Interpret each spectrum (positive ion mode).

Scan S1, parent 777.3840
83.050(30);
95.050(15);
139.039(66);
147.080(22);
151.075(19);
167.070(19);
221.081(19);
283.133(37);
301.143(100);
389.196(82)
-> Possibly a dimer of the ion at 389.196. By mass alone: 147.080 C10H11O+, 139.039 C7H7O3+, 95.050 C6H7O+, 83.050 C5H7O+. RT 621 s.

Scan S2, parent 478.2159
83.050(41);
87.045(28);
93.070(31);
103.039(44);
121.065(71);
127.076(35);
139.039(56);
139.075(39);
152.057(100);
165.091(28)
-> By mass alone: 139.039 C7H7O3+, 127.076 C7H11O2+, 121.065 C8H9O+, 103.039 C4H7O3+, 83.050 C5H7O+. RT 606 s.

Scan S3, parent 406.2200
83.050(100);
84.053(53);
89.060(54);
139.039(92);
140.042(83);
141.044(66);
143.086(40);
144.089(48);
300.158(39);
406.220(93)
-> By mass alone: 143.086 C11H11+, 139.039 C7H7O3+, 89.060 C4H9O2+, 83.050 C5H7O+. Often a marker: 89.060 (polyethylene glycol unit); isomers are possible. RT 642 s.

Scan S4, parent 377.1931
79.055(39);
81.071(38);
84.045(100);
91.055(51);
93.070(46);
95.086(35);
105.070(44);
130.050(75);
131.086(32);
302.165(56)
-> By mass alone: 130.050 C5H8NO3+, 105.070 C8H9+, 93.070 C7H9+, 91.055 C7H7+, 84.045 C4H6NO+. Often a marker: 91.055 (benzyl or tropylium), 84.045 (glutamate or glutamine fragment); isomers are possible. RT 603 s.

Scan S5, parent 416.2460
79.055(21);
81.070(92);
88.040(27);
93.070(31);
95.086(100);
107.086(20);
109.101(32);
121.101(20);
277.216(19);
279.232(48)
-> Assigned ions: 279.232 C18H31O2+, 95.086 C7H11+, 81.070 C6H9+. Tentative composition C21H38NO5S+. RT 592 s.

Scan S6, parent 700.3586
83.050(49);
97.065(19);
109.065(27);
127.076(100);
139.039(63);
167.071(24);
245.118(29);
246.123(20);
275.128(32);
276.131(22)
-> By mass alone: 167.071 C9H11O3+, 139.039 C7H7O3+, 127.076 C7H11O2+, 109.065 C7H9O+, 83.050 C5H7O+. Formula candidates: C38H51N3NaO8+ (score 0.10, explains 92%). RT 624 s.

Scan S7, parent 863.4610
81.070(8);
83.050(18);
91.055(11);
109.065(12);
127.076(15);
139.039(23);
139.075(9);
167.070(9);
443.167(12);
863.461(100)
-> By mass alone: 139.039 C7H7O3+, 127.076 C7H11O2+, 109.065 C7H9O+, 91.055 C7H7+, 83.050 C5H7O+. Often a marker: 91.055 (benzyl or tropylium); isomers are possible. RT 612 s.

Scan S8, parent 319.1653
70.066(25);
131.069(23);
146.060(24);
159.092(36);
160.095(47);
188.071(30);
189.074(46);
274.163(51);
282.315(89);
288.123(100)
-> Neutral losses: CH5N to 288.123. Assigned ions: 288.123 C16H18NO4+, 188.071 C11H10NO2+, 159.092 C10H11N2+, 146.060 C9H8NO+, 70.066 C4H8N+. Tentative composition C17H23N2O4+. RT 640 s.
Candidates for C17H22N2O4 [M+H]+, with the chance of each: 0.14 2-(6-hydroxyhexanoylamino)-3-(1H-indol-3-yl)propanoic acid, O=C(CCCCCO)NC(Cc1c[nH]c2ccccc12)C(=O)O; 0.07 COC(=O)C(N)Cc1cn(C(=O)OC(C)(C)C)c2ccccc12; 0.79 none of these

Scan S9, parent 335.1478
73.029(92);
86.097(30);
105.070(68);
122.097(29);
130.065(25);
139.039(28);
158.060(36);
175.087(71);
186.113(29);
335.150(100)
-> By mass alone: 139.039 C7H7O3+, 130.065 C9H8N+, 122.097 C8H12N+, 105.070 C8H9+, 86.097 C5H12N+. Often a marker: 130.065 (indole methylene), 86.097 (leucine or isoleucine immonium); isomers are possible. RT 608 s.

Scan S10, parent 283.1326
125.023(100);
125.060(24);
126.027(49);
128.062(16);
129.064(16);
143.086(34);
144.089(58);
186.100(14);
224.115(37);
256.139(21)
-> By mass alone: 143.086 C11H11+, 125.060 C7H9O2+, 125.023 C6H5O3+. RT 622 s.

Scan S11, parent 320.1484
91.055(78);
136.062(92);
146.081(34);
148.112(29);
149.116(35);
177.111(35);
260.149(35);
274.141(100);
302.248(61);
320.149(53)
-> By mass alone: 146.081 C6H12NO3+, 136.062 C5H6N5+, 91.055 C7H7+. Often a marker: 136.062 (protonated adenine), 91.055 (benzyl or tropylium); isomers are possible. RT 590 s.

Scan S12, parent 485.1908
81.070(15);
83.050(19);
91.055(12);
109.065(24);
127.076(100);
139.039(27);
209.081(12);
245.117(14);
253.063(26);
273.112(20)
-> By mass alone: 139.039 C7H7O3+, 127.076 C7H11O2+, 109.065 C7H9O+, 83.050 C5H7O+, 81.070 C6H9+. RT 595 s.

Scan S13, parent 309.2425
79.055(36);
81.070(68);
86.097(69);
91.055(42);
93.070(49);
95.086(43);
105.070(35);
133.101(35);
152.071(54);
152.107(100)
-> By mass alone: 95.086 C7H11+, 93.070 C7H9+, 91.055 C7H7+, 86.097 C5H12N+, 81.070 C6H9+. Often a marker: 91.055 (benzyl or tropylium), 86.097 (leucine or isoleucine immonium); isomers are possible. RT 617 s.

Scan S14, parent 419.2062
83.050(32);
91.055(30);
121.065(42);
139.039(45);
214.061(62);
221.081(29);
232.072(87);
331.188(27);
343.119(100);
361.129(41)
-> By mass alone: 139.039 C7H7O3+, 121.065 C8H9O+, 91.055 C7H7+, 83.050 C5H7O+. Often a marker: 91.055 (benzyl or tropylium); isomers are possible. RT 593 s.

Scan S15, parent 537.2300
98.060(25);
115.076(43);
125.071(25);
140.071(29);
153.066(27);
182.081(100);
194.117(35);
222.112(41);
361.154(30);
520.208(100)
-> By mass alone: 153.066 C7H9N2O2+, 140.071 C7H10NO2+, 125.071 C6H9N2O+, 115.076 C6H11O2+, 98.060 C5H8NO+. RT 601 s.

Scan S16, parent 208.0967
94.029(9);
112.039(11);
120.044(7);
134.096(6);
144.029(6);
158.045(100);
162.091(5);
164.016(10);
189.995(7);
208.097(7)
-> Peaks explained: 134.096 C9H12N+, 120.044 C7H6NO+, 112.039 C5H6NO2+, 94.029 C5H4NO+. C11H14NO3+; most likely C11H13NO3 as [M+H]+. No structure assigned. Some main peaks are unassigned, so the spectrum may be mixed. RT 626 s.

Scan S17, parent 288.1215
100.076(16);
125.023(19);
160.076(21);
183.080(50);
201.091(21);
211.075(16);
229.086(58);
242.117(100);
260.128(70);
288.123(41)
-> Neutral losses: CO to 260.128, CH2O2 to 242.117. By mass alone: 160.076 C10H10NO+, 125.023 C6H5O3+, 100.076 C5H10NO+. RT 602 s.

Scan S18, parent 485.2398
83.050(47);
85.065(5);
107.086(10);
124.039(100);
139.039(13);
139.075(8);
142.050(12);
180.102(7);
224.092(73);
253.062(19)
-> By mass alone: 142.050 C6H8NO3+, 139.039 C7H7O3+, 124.039 C6H6NO2+, 107.086 C8H11+, 83.050 C5H7O+. Formula candidates: C25H33N4O6+ (score 0.09, explains 91%). RT 623 s.

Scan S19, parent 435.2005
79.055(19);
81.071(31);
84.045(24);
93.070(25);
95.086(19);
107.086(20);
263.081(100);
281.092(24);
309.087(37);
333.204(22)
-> By mass alone: 107.086 C8H11+, 95.086 C7H11+, 93.070 C7H9+, 84.045 C4H6NO+. Often a marker: 84.045 (glutamate or glutamine fragment); isomers are possible. RT 605 s.

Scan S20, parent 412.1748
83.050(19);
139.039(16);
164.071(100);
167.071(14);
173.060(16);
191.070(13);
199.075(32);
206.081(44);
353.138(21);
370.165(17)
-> Neutral losses: C2H2O to 370.165. By mass alone: 167.071 C9H11O3+, 139.039 C7H7O3+. Formula candidates: C23H26NO6+ (score 0.40, explains 86%). RT 596 s.

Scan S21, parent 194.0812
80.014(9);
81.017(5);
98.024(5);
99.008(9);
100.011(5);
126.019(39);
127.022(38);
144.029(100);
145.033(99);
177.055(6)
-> Neutral losses: C5H8 to 126.019. Main product ions: 126.019 C5H4NO3+, 99.008 C4H3O3+. C10H12NO3+; most likely C10H11NO3 as [M+H]+. No structure assigned. Some main peaks are unassigned, so the spectrum may be mixed. RT 605 s.

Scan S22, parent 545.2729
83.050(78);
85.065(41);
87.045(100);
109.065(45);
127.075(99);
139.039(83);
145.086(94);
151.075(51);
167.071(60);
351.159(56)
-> By mass alone: 145.086 C7H13O3+, 139.039 C7H7O3+, 127.075 C7H11O2+, 87.045 C4H7O2+, 83.050 C5H7O+. RT 609 s.

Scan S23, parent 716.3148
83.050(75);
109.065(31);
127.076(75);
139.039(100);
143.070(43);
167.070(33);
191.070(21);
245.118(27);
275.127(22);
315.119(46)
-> By mass alone: 143.070 C7H11O3+, 139.039 C7H7O3+, 127.076 C7H11O2+, 109.065 C7H9O+, 83.050 C5H7O+. RT 611 s.

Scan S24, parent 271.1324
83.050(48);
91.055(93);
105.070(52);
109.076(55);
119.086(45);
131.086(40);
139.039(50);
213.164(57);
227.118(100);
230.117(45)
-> By mass alone: 139.039 C7H7O3+, 109.076 C6H9N2+, 105.070 C8H9+, 91.055 C7H7+, 83.050 C5H7O+. Often a marker: 91.055 (benzyl or tropylium); isomers are possible. RT 627 s.

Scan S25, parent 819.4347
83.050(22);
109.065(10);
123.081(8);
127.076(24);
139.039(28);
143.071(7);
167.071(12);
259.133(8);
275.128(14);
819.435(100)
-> By mass alone: 167.071 C9H11O3+, 139.039 C7H7O3+, 127.076 C7H11O2+, 109.065 C7H9O+, 83.050 C5H7O+. RT 612 s.

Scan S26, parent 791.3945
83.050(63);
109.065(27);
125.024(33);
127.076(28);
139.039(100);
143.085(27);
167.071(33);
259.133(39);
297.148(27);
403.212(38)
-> By mass alone: 167.071 C9H11O3+, 139.039 C7H7O3+, 127.076 C7H11O2+, 125.024 C6H5O3+, 83.050 C5H7O+. RT 637 s.

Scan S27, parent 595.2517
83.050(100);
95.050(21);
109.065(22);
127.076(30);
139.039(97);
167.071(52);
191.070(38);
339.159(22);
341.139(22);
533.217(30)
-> By mass alone: 167.071 C9H11O3+, 139.039 C7H7O3+, 127.076 C7H11O2+, 109.065 C7H9O+, 95.050 C6H7O+. RT 633 s.

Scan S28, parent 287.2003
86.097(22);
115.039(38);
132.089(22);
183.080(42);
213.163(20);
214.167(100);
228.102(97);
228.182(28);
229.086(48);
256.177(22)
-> By mass alone: 86.097 C5H12N+. Often a marker: 86.097 (leucine or isoleucine immonium); isomers are possible. RT 614 s.

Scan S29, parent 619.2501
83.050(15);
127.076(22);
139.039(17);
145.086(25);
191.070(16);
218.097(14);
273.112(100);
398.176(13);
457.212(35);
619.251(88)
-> By mass alone: 145.086 C7H13O3+, 139.039 C7H7O3+, 127.076 C7H11O2+. RT 625 s.

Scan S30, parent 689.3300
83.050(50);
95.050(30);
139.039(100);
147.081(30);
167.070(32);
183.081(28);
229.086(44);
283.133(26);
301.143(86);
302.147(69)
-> By mass alone: 167.070 C9H11O3+, 139.039 C7H7O3+, 95.050 C6H7O+, 83.050 C5H7O+. RT 625 s.

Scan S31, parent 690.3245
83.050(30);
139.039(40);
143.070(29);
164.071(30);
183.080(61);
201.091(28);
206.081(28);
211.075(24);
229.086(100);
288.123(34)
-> By mass alone: 143.070 C7H11O3+, 139.039 C7H7O3+, 83.050 C5H7O+. Formula candidates: C37H49NNaO10+ (score 0.25, explains 96%). RT 618 s.

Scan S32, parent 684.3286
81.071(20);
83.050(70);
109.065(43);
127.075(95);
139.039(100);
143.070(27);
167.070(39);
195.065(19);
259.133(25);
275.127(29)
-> By mass alone: 143.070 C7H11O3+, 139.039 C7H7O3+, 127.075 C7H11O2+, 109.065 C7H9O+, 83.050 C5H7O+. RT 615 s.

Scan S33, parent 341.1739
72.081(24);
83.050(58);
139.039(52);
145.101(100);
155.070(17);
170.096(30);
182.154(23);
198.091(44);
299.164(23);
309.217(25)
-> Neutral losses: C2H2O to 299.164. By mass alone: 170.096 C12H12N+, 145.101 C11H13+, 139.039 C7H7O3+, 83.050 C5H7O+, 72.081 C4H10N+. RT 627 s.

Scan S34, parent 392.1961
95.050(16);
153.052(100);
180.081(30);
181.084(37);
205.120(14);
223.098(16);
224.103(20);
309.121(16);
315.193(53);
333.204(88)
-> By mass alone: 95.050 C6H7O+. RT 605 s.

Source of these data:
Study organism: Streptomyces
Instrument: Q Exactive
Genotype: wild type
Extract: methanol
Study: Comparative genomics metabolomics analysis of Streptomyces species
